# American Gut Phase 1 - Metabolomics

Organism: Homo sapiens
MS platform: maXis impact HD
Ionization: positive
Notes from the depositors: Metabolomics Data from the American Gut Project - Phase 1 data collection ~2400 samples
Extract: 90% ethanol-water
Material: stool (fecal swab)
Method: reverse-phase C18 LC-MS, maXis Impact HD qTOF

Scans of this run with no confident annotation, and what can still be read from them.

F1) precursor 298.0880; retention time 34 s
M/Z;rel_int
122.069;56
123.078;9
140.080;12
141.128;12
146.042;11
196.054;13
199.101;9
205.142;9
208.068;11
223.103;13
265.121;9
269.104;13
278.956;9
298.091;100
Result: Not annotated.

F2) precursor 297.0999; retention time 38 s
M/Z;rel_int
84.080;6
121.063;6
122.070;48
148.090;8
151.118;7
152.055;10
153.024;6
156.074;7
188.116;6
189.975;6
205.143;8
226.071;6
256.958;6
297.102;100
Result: Low-mass fragments fit 122.070 C6H8N3+, 84.080 C5H10N+.

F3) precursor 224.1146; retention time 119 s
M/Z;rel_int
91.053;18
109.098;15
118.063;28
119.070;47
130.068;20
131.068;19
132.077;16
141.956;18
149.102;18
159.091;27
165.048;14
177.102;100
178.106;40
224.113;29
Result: Low-mass fragments fit 159.091 C10H11N2+, 119.070 C5H11O3+. Often a marker: 159.091 (tryptophan immonium); isomers are possible.

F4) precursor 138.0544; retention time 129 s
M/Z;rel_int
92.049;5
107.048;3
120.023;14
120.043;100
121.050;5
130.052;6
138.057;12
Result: Best ion formula, uncertain: C7H8NO2+. This ion alone may not settle the call.
Fragment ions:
  120.043 C7H6NO+ (H2O lost)
  92.049 C6H6N+ (CH2O2 lost)

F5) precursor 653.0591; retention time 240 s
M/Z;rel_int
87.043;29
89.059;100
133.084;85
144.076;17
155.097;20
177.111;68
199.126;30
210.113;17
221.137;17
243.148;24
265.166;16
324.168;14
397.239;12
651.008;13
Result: Low-mass fragments fit 144.076 C5H10N3O2+, 89.059 C4H9O2+. Often a marker: 89.059 (polyethylene glycol unit); isomers are possible.

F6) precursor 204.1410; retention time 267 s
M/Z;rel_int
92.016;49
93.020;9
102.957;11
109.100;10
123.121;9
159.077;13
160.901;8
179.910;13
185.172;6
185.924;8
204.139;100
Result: Candidate ion formulas, none certain: C10H22NOS+ (38% of fragment height).

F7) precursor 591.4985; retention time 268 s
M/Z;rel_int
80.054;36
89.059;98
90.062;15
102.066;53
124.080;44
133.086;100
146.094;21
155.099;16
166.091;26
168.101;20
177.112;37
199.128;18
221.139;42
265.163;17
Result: Best ion formula, uncertain: C37H67O5+.

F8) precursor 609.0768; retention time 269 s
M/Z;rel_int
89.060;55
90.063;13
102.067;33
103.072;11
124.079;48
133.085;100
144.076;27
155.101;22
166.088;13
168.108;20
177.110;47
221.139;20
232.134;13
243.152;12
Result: Low-mass fragments fit 144.076 C5H10N3O2+, 89.060 C4H9O2+. Often a marker: 89.060 (polyethylene glycol unit); isomers are possible.

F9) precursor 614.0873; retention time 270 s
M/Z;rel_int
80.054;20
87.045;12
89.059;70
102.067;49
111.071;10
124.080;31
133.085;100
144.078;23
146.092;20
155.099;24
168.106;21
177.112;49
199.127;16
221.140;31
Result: Low-mass fragments fit 146.092 C5H12N3O2+, 89.059 C4H9O2+. Often a marker: 89.059 (polyethylene glycol unit); isomers are possible.

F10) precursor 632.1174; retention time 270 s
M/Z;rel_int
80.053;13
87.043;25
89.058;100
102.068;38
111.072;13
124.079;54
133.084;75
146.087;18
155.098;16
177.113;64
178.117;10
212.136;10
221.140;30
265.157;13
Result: Low-mass fragments fit 87.043 C4H7O2+.

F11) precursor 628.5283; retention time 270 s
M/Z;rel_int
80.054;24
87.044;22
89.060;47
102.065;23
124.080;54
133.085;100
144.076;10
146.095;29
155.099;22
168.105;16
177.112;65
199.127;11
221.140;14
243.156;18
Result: Best ion formula, uncertain: C40H70NO4+.
Fragment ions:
  87.044 C4H7O2+

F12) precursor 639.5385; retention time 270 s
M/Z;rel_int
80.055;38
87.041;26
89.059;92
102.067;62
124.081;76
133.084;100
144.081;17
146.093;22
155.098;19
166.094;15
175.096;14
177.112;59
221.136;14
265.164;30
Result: Low-mass fragments fit 144.081 C10H10N+, 89.059 C4H9O2+. Often a marker: 89.059 (polyethylene glycol unit); isomers are possible.

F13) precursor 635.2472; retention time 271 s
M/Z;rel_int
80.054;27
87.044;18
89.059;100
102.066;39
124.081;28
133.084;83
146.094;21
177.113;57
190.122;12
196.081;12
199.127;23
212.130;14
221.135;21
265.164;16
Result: Low-mass fragments fit 89.059 C4H9O2+, 87.044 C4H7O2+. Often a marker: 89.059 (polyethylene glycol unit); isomers are possible.

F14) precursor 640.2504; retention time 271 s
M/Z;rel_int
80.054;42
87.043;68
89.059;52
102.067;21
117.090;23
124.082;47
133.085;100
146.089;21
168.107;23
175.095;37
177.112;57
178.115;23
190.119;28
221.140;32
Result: Low-mass fragments fit 89.059 C4H9O2+, 87.043 C4H7O2+. Often a marker: 89.059 (polyethylene glycol unit); isomers are possible.

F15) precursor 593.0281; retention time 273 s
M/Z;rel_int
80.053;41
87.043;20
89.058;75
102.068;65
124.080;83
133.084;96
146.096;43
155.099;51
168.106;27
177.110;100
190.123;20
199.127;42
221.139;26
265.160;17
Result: Low-mass fragments fit 146.096 C10H12N+, 87.043 C4H7O2+.

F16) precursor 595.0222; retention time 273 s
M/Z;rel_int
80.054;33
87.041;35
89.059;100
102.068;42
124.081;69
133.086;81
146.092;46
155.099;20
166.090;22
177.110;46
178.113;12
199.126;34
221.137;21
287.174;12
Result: Low-mass fragments fit 133.086 C6H13O3+, 89.059 C4H9O2+. Often a marker: 133.086 (polyethylene glycol unit), 89.059 (polyethylene glycol unit); isomers are possible.

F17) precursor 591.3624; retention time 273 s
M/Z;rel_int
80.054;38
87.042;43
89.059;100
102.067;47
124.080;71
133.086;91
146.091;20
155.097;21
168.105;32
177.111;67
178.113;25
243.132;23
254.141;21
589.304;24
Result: Low-mass fragments fit 146.091 C5H12N3O2+, 133.086 C6H13O3+, 89.059 C4H9O2+. Often a marker: 133.086 (polyethylene glycol unit), 89.059 (polyethylene glycol unit); isomers are possible.

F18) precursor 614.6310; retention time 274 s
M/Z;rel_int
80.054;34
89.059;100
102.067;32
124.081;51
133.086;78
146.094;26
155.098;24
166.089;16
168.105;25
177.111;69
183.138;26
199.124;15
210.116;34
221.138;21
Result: Low-mass fragments fit 133.086 C6H13O3+, 89.059 C4H9O2+. Often a marker: 133.086 (polyethylene glycol unit), 89.059 (polyethylene glycol unit); isomers are possible.

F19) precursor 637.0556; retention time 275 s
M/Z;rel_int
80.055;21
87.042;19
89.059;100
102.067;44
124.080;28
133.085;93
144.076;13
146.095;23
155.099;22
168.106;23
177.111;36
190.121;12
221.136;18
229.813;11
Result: Low-mass fragments fit 144.076 C5H10N3O2+, 89.059 C4H9O2+. Often a marker: 89.059 (polyethylene glycol unit); isomers are possible.

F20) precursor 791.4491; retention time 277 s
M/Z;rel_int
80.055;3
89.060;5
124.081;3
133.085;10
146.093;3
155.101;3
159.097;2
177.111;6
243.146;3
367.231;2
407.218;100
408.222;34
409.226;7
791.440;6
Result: Composition C48H64NaO8+; not identified further. This scan alone may not settle the call.
Fragment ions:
  791.440 C48H64NaO8+ (precursor)
  407.218 C24H32NaO4+

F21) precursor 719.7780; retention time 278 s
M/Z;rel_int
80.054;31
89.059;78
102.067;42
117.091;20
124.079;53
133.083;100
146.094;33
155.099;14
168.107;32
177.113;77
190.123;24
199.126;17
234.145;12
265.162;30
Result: Low-mass fragments fit 117.091 C6H13O2+, 89.059 C4H9O2+. Often a marker: 89.059 (polyethylene glycol unit); isomers are possible.

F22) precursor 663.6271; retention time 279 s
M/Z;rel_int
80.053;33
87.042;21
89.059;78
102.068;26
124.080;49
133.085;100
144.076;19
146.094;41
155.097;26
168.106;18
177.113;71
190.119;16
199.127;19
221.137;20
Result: Low-mass fragments fit 144.076 C5H10N3O2+, 89.059 C4H9O2+. Often a marker: 89.059 (polyethylene glycol unit); isomers are possible.

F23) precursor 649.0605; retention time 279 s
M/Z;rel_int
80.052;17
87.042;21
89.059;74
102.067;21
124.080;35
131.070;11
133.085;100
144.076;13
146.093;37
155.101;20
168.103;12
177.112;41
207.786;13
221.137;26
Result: Low-mass fragments fit 144.076 C5H10N3O2+, 89.059 C4H9O2+. Often a marker: 89.059 (polyethylene glycol unit); isomers are possible.

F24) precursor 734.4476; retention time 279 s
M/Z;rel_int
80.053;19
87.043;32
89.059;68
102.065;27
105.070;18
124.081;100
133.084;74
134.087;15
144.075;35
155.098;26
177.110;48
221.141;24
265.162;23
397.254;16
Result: Low-mass fragments fit 105.070 C8H9+, 102.065 C3H8N3O+, 89.059 C4H9O2+. Often a marker: 89.059 (polyethylene glycol unit); isomers are possible.

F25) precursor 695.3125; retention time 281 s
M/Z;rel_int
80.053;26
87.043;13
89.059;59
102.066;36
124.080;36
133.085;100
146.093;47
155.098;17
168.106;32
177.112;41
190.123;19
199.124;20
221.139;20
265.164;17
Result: Low-mass fragments fit 102.066 C3H8N3O+, 89.059 C4H9O2+. Often a marker: 89.059 (polyethylene glycol unit); isomers are possible.

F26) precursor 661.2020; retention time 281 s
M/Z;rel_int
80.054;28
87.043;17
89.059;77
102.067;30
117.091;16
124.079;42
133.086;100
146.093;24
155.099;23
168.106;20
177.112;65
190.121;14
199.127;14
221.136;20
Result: Low-mass fragments fit 89.059 C4H9O2+, 87.043 C4H7O2+. Often a marker: 89.059 (polyethylene glycol unit); isomers are possible.

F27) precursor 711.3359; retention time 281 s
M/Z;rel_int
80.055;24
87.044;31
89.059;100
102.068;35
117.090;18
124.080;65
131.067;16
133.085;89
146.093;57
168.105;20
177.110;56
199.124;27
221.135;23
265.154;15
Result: Low-mass fragments fit 89.059 C4H9O2+, 87.044 C4H7O2+. Often a marker: 89.059 (polyethylene glycol unit); isomers are possible.

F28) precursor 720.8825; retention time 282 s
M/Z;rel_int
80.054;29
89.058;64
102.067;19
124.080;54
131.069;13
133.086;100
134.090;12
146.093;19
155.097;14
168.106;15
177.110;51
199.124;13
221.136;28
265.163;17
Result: No annotation.

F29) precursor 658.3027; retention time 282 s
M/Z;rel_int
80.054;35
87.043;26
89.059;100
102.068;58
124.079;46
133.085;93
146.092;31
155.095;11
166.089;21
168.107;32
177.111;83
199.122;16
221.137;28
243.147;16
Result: Low-mass fragments fit 89.059 C4H9O2+, 87.043 C4H7O2+. Often a marker: 89.059 (polyethylene glycol unit); isomers are possible.
